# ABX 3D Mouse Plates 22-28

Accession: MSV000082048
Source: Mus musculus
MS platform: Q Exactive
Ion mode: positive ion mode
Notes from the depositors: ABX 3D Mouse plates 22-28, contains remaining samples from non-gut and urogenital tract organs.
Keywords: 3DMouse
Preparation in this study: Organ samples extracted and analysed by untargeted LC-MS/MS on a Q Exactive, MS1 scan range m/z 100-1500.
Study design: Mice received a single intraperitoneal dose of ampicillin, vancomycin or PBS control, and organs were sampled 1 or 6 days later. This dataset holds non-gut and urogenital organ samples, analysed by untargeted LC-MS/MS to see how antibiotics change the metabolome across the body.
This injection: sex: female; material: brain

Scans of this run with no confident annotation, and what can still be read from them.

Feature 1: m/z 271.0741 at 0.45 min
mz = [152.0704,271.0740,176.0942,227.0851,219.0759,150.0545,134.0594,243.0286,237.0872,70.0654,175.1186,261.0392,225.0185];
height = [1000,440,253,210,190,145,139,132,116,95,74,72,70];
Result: Best ion formula, uncertain: C11H15N2O4S+.
Chance of each structure for C11H14N2O4S [M+H]+: Cc1ncc(CO)c(C2NC(C(=O)O)CS2)c1O 21%; not listed 79%
Peak formulas, by exact mass: 70.0654: C4H8N+; 134.0594: C8H8NO+; 150.0545: C8H8NO2+; 152.0704: C8H10NO2+; 176.0942: C10H12N2O+•; 219.0759: C11H11N2O3+ loss of H4OS; 227.0851: C10H15N2O2S+ loss of CO2; 237.0872: C11H13N2O4+ loss of H2S; 271.0740: precursor

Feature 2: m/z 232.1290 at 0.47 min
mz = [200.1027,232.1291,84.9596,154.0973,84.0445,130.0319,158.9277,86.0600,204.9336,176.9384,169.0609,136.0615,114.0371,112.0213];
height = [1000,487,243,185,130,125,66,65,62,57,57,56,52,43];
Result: Ion C9H18N3O4+, likely [M+H]+ of C9H17N3O4; structure open. Likely class: Carboxylic acids and derivatives. A better scan would help confirm this.
Peak formulas, by exact mass: 84.0445: C4H6NO+; 86.0600: C4H8NO+; 154.0973: C7H12N3O+ loss of C2H6O3; 169.0609: C7H9N2O3+ loss of C2H9NO; 200.1027: C8H14N3O3+ loss of CH4O; 232.1291: precursor

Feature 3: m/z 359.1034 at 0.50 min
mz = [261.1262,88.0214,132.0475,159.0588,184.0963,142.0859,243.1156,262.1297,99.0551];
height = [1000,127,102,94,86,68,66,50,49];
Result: Likely Phosphopantetheine, CC(C)(COP(=O)(O)O)C(O)C(=O)NCCC(=O)NCCS (C11H23N2O7PS, [M+H]+). Likely class: Organic phosphoric acids and derivatives.
Chance of each structure for C11H23N2O7PS [M+H]+: Phosphopantetheine, CC(C)(COP(=O)(O)O)C(O)C(=O)NCCC(=O)NCCS 80%; not listed 20%
Peak formulas, by exact mass: 88.0214: C3H6NS+; 99.0551: C4H7N2O+; 132.0475: C5H10NOS+ (*CCC(=O)NCCS); 142.0859: C7H12NO2+; 159.0588: C6H11N2OS+; 184.0963: C9H14NO3+; 261.1262: C11H21N2O3S+ (*CC(C)(C)C(O)C(=O)NCCC(=O)NCCS)

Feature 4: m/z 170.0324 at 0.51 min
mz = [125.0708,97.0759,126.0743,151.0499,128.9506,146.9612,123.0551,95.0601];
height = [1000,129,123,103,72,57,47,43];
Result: Likely inorganic or metal-containing ion. A better scan would help confirm this.

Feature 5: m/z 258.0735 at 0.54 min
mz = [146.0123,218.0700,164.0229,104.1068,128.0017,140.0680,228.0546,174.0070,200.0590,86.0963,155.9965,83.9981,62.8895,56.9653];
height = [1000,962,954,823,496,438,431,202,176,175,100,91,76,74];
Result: By mass alone: 104.1068 C5H14NO+, 86.0963 C5H12N+.

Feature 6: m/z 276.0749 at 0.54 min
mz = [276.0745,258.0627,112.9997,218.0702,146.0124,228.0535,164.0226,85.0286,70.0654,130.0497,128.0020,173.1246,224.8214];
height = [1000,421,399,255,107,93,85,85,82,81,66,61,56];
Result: Likely metal adduct ion. A better scan would help confirm this.

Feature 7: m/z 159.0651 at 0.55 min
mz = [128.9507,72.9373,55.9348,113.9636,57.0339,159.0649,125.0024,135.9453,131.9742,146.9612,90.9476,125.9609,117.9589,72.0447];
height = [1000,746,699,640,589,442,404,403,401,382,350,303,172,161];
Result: Best ion formula, uncertain: C7H11O4+. A better scan would help confirm this. Much of the strong signal is not assigned to this ion.

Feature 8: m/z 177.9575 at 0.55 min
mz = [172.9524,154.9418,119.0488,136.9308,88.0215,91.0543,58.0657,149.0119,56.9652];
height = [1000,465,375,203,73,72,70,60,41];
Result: Likely inorganic or metal-containing ion.

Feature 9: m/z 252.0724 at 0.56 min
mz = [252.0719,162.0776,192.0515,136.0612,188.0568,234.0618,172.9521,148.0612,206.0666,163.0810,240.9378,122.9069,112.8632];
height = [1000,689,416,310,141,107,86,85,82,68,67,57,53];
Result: Tentatively 2-(9H-purin-6-ylamino)butanedioic acid, O=C(O)CC(Nc1ncnc2[nH]cnc12)C(=O)O (C9H9N5O4, [M+H]+). Likely class: Carboxylic acids and derivatives.
Chance of each structure for C9H9N5O4 [M+H]+: 2-(9H-purin-6-ylamino)butanedioic acid, O=C(O)CC(Nc1ncnc2[nH]cnc12)C(=O)O 70%; not listed 30%
Peak formulas, by exact mass: 162.0776: C7H8N5+ loss of C2H2O4; 188.0568: C8H6N5O+ loss of CH2O2 + H2O; 192.0515: C7H6N5O2+ loss of C2H4O2; 206.0666: C8H8N5O2+ loss of CH2O2; 234.0618: C9H8N5O3+ loss of H2O; 252.0719: precursor

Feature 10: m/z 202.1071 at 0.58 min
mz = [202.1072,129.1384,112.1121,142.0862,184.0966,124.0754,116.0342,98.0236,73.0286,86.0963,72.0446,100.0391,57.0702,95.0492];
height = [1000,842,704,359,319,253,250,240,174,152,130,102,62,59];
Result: Likely pantothenic acid, CC(C)(CO)C(O)C(=O)NCCC(=O)O (C9H17NO5, [M+H-H2O]+). Likely class: Organooxygen compounds.
Chance of each structure for C9H17NO5 [M+H-H2O]+: pantothenic acid, CC(C)(CO)C(O)C(=O)NCCC(=O)O 85%; not listed 15%
Peak formulas, by exact mass: 57.0702: C4H9+; 72.0446: C3H6NO+; 73.0286: C3H5O2+; 86.0963: C5H12N+; 95.0492: C6H7O+; 98.0236: C4H4NO2+; 100.0391: C4H6NO2+; 112.1121: C7H14N+ loss of C2H2O4; 116.0342: C4H6NO3+ (*C(=O)NCCC(=O)O); 124.0754: C7H10NO+ loss of C2H6O3; 142.0862: C7H12NO2+ loss of C2H4O2; 184.0966: C9H14NO3+ loss of H2O; 202.1072: precursor

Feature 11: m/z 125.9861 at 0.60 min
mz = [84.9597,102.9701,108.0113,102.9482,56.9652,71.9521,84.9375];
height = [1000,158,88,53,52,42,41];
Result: Likely inorganic or metal-containing ion.

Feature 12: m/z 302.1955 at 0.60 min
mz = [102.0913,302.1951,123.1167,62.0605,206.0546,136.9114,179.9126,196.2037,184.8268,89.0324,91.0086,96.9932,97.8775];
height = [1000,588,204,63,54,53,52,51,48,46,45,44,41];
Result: The ion is C15H28NO5+. A better scan would help confirm this.
Chance of each structure for C15H27NO5 [M+H]+: CC1(C)CC(OC(=O)CCC(=O)O)CC(C)(C)N1CCO 20%; CCON1C(C)(C)CC(OC(=O)CCC(=O)O)CC1(C)C 4%; not listed 76%
Peak formulas, by exact mass: 62.0605: C2H8NO+; 102.0913: C5H12NO+; 123.1167: C9H15+; 302.1951: precursor

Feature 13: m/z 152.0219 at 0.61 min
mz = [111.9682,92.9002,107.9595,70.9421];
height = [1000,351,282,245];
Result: Likely inorganic or metal-containing ion.

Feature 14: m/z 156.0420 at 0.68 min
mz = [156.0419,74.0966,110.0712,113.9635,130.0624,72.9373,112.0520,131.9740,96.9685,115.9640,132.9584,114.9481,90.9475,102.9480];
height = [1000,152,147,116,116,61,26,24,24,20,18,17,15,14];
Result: Likely inorganic or metal-containing ion. A better scan would help confirm this.

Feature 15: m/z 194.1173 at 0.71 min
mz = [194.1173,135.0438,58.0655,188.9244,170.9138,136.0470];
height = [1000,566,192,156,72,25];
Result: [M]+ of C11H16NO2; a weak lead is (4-carboxyphenyl)methyl-trimethylazanium, C[N+](C)(C)Cc1ccc(C(=O)O)cc1 or something close to it. Likely class: Benzene and substituted derivatives.
Chance of each structure for C11H16NO2 [M]+: (4-carboxyphenyl)methyl-trimethylazanium, C[N+](C)(C)Cc1ccc(C(=O)O)cc1 39%; (3-carboxyphenyl)methyl-trimethylazanium, C[N+](C)(C)Cc1cccc(C(=O)O)c1 3%; not listed 58%
Peak formulas, by exact mass: 58.0655: C3H8N+; 135.0438: C8H7O2+ loss of C3H9N; 194.1173: precursor
